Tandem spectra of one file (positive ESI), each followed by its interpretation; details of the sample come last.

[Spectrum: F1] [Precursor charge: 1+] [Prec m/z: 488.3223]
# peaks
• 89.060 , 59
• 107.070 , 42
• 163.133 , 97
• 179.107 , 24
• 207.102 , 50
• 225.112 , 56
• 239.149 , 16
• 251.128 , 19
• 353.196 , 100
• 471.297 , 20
Tentative composition C25H46NO8+. Estimated probability 0.58. Eluted at 611 s.
Peak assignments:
- 471.297: C25H43O8+ (NH3 lost)
- 251.128: C14H19O4+
- 239.149: C10H23O6+
- 225.112: C12H17O4+
- 207.102: C12H15O3+
- 179.107: C11H15O2+
- 163.133: C8H19O3+
- 107.070: C4H11O3+
- 89.060: C4H9O2+

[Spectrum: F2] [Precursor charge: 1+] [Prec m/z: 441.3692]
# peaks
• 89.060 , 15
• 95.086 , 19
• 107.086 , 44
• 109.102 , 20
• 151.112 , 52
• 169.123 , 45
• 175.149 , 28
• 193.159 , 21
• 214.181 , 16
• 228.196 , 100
Candidate ion formulas, none certain: C25H49N2O4+ (93% of fragment height). The first would be C25H48N2O4 as [M+H]+. If C25H49N2O4+: main product ions: 228.196 C13H26NO2+, 214.181 C12H24NO2+, 193.159 C13H21O+, 175.149 C13H19+, 169.123 C10H17O2+, 151.112 C10H15O+, 109.102 C8H13+, 107.086 C8H11+, 95.086 C7H11+. Eluted at 617 s.

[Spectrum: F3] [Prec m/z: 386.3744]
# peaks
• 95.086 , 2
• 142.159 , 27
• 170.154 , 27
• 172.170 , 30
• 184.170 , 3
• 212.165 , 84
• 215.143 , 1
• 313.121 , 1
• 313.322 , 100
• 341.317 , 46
Tentative composition C22H48N3O2+. Estimated probability 0.85. Eluted at 622 s.
Peak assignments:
- 341.317: C20H41N2O2+ (C2H7N lost)
- 313.322: C19H41N2O+ (C3H7NO lost)
- 212.165: C12H22NO2+
- 172.170: C10H22NO+
- 170.154: C10H20NO+
- 142.159: C9H20N+

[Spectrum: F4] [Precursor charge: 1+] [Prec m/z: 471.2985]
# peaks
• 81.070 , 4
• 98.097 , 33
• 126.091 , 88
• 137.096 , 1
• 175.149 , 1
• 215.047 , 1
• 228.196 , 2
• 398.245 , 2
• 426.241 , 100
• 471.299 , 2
Losses from the precursor: C2H7N to 426.241. Small ions: 126.091 C7H12NO+, 98.097 C6H12N+. Candidate ion formulas, none certain: C24H44N2O5P+ (100% of fragment height). Eluted at 625 s.

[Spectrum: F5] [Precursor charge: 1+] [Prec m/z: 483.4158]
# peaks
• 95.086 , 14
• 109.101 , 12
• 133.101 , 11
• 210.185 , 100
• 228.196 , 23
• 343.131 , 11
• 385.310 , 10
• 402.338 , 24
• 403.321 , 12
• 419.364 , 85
Tentative composition C28H55N2O4+. Estimated probability 0.61. Eluted at 627 s.
Peak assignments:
- 419.364: C26H47N2O2+ (C2H8O2 lost)
- 402.338: C26H44NO2+ (C2H11NO2 lost)
- 228.196: C13H26NO2+
- 210.185: C13H24NO+
- 109.101: C8H13+
- 95.086: C7H11+

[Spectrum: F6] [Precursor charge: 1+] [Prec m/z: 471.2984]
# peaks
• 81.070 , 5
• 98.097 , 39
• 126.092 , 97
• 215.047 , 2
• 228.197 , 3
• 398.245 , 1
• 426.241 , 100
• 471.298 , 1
Losses from the precursor: C2H7N to 426.241. Small ions: 126.092 C7H12NO+, 98.097 C6H12N+. Candidate ion formulas, none certain: C24H44N2O5P+ (100% of fragment height). Eluted at 637 s.

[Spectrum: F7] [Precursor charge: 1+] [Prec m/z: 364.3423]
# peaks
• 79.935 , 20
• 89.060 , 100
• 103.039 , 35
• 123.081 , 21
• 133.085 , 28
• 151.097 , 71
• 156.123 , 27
Ion C20H46NO4+, likely [M+NH4]+ of C20H42O4; structure open. Estimated probability 0.75. Eluted at 649 s.
Peak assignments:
- 151.097: C6H15O4+
- 123.081: C8H11O+
- 103.039: C4H7O3+
Chance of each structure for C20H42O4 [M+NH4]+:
- 2-[2-(2-tetradecoxyethoxy)ethoxy]ethanol, CCCCCCCCCCCCCCOCCOCCOCCO 51%
- 2-[2-(2-tetradecan-2-yloxyethoxy)ethoxy]ethanol, CCCCCCCCCCCCC(C)OCCOCCOCCO 5%
- none of these 44%

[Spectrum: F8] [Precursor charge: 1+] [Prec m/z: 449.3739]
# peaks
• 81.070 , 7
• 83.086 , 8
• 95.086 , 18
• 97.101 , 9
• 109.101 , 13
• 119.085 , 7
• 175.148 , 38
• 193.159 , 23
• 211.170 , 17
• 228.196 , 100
Candidate ion formulas, none certain: C27H49N2O3+ (91% of fragment height). The first would be C27H48N2O3 as [M+H]+. If C27H49N2O3+: fragment formulas: 228.196 C13H26NO2+, 211.170 C13H23O2+, 193.159 C13H21O+, 175.148 C13H19+, 119.085 C9H11+, 109.101 C8H13+, 97.101 C7H13+, 95.086 C7H11+, 83.086 C6H11+, 81.070 C6H9+. Eluted at 655 s.

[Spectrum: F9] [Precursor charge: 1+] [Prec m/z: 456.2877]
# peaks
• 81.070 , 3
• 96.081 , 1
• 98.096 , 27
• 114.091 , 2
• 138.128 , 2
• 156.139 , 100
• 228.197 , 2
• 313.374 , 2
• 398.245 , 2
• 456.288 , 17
Small ions: 156.139 C9H18NO+, 98.096 C6H12N+. Candidate ion formulas, none certain: C24H43NO5P+ (95% of fragment height). Eluted at 662 s.

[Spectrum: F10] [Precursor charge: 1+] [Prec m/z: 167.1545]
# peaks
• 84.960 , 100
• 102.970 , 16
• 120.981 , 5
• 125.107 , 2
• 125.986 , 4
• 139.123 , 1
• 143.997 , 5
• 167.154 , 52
Tentative composition C10H19N2+. This spectrum alone may not be enough to confirm it. Some main peaks are unassigned, so the spectrum may be mixed. Eluted at 789 s.

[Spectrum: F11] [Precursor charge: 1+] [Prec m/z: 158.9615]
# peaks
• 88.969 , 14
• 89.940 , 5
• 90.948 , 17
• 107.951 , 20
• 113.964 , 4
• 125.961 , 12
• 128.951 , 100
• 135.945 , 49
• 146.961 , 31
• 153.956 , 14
Reads as inorganic or metal-containing ion. Estimated probability 0.80. Eluted at 796 s.

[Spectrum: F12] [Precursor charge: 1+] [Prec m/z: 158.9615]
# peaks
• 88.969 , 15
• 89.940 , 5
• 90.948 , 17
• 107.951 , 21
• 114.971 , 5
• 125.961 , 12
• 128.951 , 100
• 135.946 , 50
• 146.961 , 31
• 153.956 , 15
Reads as inorganic or metal-containing ion. Estimated probability 0.80. Eluted at 802 s.

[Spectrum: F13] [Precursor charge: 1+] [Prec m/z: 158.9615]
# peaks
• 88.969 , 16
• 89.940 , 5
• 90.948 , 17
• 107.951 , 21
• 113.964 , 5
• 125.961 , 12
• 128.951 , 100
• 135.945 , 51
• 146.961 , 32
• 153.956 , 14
Reads as inorganic or metal-containing ion. Estimated probability 0.80. Eluted at 807 s.

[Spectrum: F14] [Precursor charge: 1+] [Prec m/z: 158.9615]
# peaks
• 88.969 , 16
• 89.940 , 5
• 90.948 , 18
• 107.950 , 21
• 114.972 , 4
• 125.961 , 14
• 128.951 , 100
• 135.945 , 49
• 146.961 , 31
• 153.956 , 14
Reads as inorganic or metal-containing ion. Estimated probability 0.80. Eluted at 812 s.

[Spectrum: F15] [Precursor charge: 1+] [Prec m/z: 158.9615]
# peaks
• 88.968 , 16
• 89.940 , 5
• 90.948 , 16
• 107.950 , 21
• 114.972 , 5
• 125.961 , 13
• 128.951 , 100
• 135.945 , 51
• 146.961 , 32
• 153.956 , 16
Reads as inorganic or metal-containing ion. Estimated probability 0.80. Eluted at 818 s.

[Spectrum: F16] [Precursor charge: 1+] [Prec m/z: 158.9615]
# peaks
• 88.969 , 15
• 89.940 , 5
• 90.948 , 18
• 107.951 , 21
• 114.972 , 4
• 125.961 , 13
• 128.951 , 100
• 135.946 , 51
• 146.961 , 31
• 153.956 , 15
Reads as inorganic or metal-containing ion. Estimated probability 0.80. Eluted at 828 s.

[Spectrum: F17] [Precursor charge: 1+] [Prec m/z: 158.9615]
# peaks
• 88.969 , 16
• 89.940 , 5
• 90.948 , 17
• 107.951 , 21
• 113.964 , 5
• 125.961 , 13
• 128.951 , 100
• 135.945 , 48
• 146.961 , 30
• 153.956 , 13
Reads as inorganic or metal-containing ion. Estimated probability 0.80. Eluted at 834 s.

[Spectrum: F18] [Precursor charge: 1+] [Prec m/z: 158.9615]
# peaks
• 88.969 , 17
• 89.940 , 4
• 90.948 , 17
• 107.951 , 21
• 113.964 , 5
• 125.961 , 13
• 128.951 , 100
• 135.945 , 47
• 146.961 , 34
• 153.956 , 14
Reads as inorganic or metal-containing ion. Estimated probability 0.80. Eluted at 842 s.

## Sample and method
Source given for the study: Ocean Environmental Samples
Instrument: Q Exactive
Study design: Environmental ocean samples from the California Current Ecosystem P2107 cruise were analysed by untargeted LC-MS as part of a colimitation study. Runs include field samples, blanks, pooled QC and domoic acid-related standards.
This injection: method: Q Exactive
Title: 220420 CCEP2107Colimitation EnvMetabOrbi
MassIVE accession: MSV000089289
